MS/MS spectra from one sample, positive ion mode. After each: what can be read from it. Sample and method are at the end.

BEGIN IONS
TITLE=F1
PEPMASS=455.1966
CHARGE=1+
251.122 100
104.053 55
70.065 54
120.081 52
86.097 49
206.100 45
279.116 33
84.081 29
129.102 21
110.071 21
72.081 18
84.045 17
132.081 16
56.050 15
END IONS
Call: Candidate ion formulas, none certain: C20H31N4O6S+, score 0.11. Low-mass fragments fit 120.081 C8H10N+, 86.097 C5H12N+, 70.065 C4H8N+. Retention 126 s.

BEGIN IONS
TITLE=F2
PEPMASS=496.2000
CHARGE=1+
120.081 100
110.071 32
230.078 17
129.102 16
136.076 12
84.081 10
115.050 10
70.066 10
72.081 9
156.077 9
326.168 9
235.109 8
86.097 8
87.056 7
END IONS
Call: Low-mass fragments fit 136.076 C8H10NO+, 120.081 C8H10N+, 110.071 C5H8N3+. Retention 55 s.

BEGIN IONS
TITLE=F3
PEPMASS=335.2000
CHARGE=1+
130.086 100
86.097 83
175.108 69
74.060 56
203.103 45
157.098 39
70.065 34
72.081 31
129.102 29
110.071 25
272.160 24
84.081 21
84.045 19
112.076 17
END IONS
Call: Tentative composition C14H28N3O6+. What was isolated is the M+1 isotope of that ion. Estimated probability 0.72. Retention 57 s.

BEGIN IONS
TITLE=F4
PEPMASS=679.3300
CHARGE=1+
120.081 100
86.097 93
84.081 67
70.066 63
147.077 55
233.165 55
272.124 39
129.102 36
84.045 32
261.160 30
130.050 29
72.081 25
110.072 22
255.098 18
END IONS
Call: Low-mass fragments fit 120.081 C8H10N+, 86.097 C5H12N+, 84.081 C5H10N+. Retention 164 s.

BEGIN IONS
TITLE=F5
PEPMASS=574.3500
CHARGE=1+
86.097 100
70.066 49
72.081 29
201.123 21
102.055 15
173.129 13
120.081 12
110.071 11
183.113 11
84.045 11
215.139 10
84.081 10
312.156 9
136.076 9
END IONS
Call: Candidate ion formulas, none certain: C31H48N3O7+, score 0.09. Low-mass fragments fit 86.097 C5H12N+, 72.081 C4H10N+, 70.066 C4H8N+. Retention 189 s.

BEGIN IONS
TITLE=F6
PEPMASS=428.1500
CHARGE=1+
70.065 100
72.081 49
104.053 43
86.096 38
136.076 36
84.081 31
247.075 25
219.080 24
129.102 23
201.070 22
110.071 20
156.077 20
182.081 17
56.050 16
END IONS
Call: Candidate ion formulas, none certain: C18H26N3O7S+, score 0.14. Low-mass fragments fit 86.096 C5H12N+, 72.081 C4H10N+, 70.065 C4H8N+. Retention 109 s.

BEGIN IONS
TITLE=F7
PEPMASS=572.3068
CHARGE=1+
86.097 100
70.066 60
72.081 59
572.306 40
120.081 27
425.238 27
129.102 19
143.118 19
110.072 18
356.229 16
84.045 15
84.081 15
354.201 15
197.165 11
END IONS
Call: Low-mass fragments fit 86.097 C5H12N+, 72.081 C4H10N+, 70.066 C4H8N+. Retention 182 s.

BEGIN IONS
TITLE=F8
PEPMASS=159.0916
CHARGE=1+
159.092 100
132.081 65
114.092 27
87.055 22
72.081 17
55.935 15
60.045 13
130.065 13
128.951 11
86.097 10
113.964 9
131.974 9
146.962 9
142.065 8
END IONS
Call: Composition C10H11N2+; not identified further. Retention 120 s.

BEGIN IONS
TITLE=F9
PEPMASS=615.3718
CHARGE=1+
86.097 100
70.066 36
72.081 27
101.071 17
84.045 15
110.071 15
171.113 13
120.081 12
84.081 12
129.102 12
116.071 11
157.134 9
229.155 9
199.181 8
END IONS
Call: Candidate ion formulas, none certain: C28H51N6O9+, score 0.48. Low-mass fragments fit 86.097 C5H12N+, 72.081 C4H10N+, 70.066 C4H8N+. Retention 180 s.

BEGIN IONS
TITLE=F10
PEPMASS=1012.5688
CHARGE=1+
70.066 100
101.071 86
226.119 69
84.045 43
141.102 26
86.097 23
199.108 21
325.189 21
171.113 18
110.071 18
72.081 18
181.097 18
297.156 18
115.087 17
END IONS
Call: Low-mass fragments fit 101.071 C4H9N2O+, 84.045 C4H6NO+, 70.066 C4H8N+. Retention 184 s.

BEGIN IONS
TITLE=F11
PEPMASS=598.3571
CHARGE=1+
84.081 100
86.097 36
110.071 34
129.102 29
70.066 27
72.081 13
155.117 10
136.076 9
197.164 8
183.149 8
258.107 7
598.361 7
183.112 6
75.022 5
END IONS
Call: Low-mass fragments fit 110.071 C5H8N3+, 86.097 C5H12N+, 84.081 C5H10N+. Retention 114 s.

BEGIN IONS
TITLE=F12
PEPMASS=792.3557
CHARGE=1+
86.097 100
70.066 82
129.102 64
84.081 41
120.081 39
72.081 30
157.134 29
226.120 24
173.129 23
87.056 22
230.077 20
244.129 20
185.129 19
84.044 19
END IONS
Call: Likely formula C37H51N7O11 ([M+Na]+, ion C37H51N7NaO11+). Another ion of the same compound would help confirm this. Estimated probability 0.75. Retention 179 s.

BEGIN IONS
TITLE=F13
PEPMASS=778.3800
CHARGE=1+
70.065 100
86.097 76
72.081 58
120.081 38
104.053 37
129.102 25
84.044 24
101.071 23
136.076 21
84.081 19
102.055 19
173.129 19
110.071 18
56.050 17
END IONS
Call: Low-mass fragments fit 86.097 C5H12N+, 72.081 C4H10N+, 70.065 C4H8N+. Retention 172 s.

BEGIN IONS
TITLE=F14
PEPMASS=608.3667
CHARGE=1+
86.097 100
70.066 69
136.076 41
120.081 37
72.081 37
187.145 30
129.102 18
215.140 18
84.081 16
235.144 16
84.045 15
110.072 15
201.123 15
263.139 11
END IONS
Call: Low-mass fragments fit 136.076 C8H10NO+, 86.097 C5H12N+, 70.066 C4H8N+. Retention 202 s.

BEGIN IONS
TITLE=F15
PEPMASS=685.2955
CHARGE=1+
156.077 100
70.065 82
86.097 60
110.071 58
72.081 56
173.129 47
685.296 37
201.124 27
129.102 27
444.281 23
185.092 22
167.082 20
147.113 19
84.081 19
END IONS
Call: Low-mass fragments fit 156.077 C6H10N3O2+, 86.097 C5H12N+, 70.065 C4H8N+. Retention 136 s.

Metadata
Sample origin: Mus musculus
Acquired on: Q Exactive
Method: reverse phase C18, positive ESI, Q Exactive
Extract: methanol-water (1:1)
Dataset: ABX 3D Mouse Plates 1-16
Accession: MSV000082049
